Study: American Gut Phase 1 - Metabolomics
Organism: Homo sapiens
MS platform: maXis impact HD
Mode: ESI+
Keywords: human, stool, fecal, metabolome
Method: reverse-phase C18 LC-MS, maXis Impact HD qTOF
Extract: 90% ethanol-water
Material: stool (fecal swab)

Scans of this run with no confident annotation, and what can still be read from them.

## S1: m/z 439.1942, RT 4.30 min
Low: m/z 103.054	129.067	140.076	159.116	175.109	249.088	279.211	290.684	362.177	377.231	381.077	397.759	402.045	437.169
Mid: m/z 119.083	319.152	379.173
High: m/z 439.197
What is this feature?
Neutral losses: C2H4O2 to 379.173. By mass alone: 159.116 C12H15+, 103.054 C8H7+. Formula: undetermined. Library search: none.

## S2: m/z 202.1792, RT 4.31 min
Low: m/z 156.172	175.188	184.168	184.199
Mid: m/z 174.184 [C10H24NO+ (CO lost)]
High: m/z 202.179 [precursor]
Identity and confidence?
C11H24NO2+; most likely C11H23NO2 as [M+H]+. No structure assigned. A better scan would help confirm this. Estimated probability 0.81.

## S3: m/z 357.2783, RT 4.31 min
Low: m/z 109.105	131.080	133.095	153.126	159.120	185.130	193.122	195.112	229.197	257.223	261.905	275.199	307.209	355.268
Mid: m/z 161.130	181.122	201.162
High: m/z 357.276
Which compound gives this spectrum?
Ion formula probably C24H37O2+.

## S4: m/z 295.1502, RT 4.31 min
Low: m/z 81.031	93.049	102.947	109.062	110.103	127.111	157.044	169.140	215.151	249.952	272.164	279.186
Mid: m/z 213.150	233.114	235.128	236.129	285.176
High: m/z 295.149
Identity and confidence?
Ion formula probably C14H24NaO5+. A better scan would help confirm this.

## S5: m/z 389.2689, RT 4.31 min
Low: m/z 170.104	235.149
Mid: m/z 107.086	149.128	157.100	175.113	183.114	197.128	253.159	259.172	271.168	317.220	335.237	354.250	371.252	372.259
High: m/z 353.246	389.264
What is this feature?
Neutral losses: 2 H2O to 353.246, 3 H2O to 335.237. By mass alone: 149.128 C6H17N2O2+, 107.086 C8H11+. Formula: undetermined. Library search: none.

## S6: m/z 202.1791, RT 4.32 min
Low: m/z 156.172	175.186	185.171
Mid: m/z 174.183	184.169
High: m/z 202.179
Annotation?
Ion formula probably C11H24NO2+. A better scan would help confirm this.

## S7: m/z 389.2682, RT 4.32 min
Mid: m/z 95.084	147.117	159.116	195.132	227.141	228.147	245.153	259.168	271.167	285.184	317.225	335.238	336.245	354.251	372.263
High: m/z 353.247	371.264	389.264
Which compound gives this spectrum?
Neutral losses: 2 H2O to 353.247, 3 H2O to 335.238. By mass alone: 147.117 C11H15+. Formula: undetermined. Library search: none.

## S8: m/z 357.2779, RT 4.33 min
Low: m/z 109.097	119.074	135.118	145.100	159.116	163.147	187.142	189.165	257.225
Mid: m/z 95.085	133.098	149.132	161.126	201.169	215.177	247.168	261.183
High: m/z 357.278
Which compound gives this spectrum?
The ion is C24H37O2+.

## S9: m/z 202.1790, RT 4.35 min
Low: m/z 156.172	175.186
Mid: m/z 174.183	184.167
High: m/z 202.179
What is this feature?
The ion is C11H24NO2+. A better scan would help confirm this.

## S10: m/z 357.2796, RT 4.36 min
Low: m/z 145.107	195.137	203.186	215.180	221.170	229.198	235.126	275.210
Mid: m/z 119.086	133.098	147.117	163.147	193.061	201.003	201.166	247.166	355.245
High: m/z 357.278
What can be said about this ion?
The ion is C24H37O2+. A better scan would help confirm this.

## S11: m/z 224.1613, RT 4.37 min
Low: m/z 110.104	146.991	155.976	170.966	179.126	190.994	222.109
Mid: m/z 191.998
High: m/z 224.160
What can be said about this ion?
Ion formula probably C11H23NNaO2+. This ion alone may not settle the call.

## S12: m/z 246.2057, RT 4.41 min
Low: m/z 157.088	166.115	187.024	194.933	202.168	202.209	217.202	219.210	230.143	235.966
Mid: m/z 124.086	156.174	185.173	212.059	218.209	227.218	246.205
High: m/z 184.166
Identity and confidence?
Ion formula probably C13H28NO3+. A better scan would help confirm this. Some main peaks are unassigned, so the spectrum may be mixed.

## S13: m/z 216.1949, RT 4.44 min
Low: m/z 120.957	137.054	192.082	193.118	195.012	203.974
Mid: m/z 87.043 [C4H7O2+]	156.175 [C10H22N+ (C2H4O2 lost)]	175.189	198.174
High: m/z 174.184 [C10H24NO+ (C2H2O lost)]	216.195 [precursor]
Which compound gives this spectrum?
C12H26NO2+; most likely C12H25NO2 as [M+H]+. No structure assigned. A better scan would help confirm this. Estimated probability 0.92.
Structure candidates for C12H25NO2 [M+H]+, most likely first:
CCCCCCCCN(CCO)C(C)=O (in silico), p=18%
not listed, p=82%

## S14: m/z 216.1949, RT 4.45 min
Low: m/z 175.187	198.184 [C12H24NO+ (H2O lost)]
Mid: m/z 156.174 [C10H22N+ (C2H4O2 lost)]
High: m/z 174.184 [C10H24NO+ (C2H2O lost)]	216.195 [precursor]
What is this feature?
C12H26NO2+; most likely C12H25NO2 as [M+H]+. No structure assigned. A better scan would help confirm this. Estimated probability 0.91.
Structure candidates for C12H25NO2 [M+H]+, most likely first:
CC(=O)NCCCCCCCCCCO (in silico), p=13%
CCCCCCCCN(CCO)C(C)=O (in silico), p=4%
not listed, p=83%

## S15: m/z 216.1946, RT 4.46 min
Low: m/z 86.055	87.041	141.005	156.174 [C10H22N+ (C2H4O2 lost)]	175.187	198.178
High: m/z 174.185 [C10H24NO+ (C2H2O lost)]	216.195 [precursor]
Identity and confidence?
C12H26NO2+; most likely C12H25NO2 as [M+H]+. No structure assigned. A better scan would help confirm this. Estimated probability 0.90.
Structure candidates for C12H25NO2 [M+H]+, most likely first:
CC(=O)NCCCCCCCCCCO (in silico), p=13%
CCCCCCCCN(CCO)C(C)=O (in silico), p=4%
not listed, p=83%

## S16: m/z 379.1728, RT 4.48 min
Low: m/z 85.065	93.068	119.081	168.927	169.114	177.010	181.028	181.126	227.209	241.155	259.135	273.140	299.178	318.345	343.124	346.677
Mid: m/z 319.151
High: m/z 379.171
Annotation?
Ion formula probably C18H28NaO7+.

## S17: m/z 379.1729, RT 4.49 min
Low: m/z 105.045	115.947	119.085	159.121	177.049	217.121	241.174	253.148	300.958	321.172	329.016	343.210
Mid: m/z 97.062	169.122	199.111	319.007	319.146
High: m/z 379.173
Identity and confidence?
Ion formula probably C18H28NaO7+. A better scan would help confirm this.

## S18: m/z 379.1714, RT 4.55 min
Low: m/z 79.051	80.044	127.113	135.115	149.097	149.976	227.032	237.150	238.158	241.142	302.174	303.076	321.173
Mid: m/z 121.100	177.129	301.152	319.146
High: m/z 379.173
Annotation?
The ion is C18H28NaO7+. A better scan would help confirm this.

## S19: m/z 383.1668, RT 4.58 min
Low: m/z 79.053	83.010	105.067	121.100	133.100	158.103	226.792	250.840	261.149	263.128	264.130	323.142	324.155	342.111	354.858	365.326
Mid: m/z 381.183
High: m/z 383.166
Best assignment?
Ion formula probably C17H28NaO8+. A better scan would help confirm this.

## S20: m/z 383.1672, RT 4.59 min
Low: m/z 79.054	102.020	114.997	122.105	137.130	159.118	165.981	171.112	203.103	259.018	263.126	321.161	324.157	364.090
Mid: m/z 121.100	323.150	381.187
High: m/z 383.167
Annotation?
Ion formula probably C17H28NaO8+. A better scan would help confirm this.

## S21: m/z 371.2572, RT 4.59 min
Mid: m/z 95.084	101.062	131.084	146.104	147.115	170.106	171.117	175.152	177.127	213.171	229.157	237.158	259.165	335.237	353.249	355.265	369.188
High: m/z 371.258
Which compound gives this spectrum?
Ion formula probably C24H35O3+.

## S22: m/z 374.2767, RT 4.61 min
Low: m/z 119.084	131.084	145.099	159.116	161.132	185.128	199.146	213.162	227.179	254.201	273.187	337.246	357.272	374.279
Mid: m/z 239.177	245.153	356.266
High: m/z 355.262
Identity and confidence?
The ion is C24H37O3+. What was isolated is the M+1 isotope of that ion. Estimated probability 0.91.

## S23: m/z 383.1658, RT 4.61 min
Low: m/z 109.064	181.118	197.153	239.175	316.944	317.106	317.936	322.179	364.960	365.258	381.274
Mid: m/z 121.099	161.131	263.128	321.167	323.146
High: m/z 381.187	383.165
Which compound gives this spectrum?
C17H28NaO8+; most likely C17H28O8 as [M+Na]+. No structure assigned.

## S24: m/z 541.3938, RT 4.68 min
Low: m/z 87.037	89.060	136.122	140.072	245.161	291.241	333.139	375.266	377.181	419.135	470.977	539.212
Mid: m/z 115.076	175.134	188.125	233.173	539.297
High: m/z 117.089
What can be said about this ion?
The ion is C27H57O10+. Some main peaks are unassigned, so the spectrum may be mixed.

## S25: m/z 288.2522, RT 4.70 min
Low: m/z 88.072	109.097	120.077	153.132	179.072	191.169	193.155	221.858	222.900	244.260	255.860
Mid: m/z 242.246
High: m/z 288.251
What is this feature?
The ion is C16H34NO3+. A better scan would help confirm this.
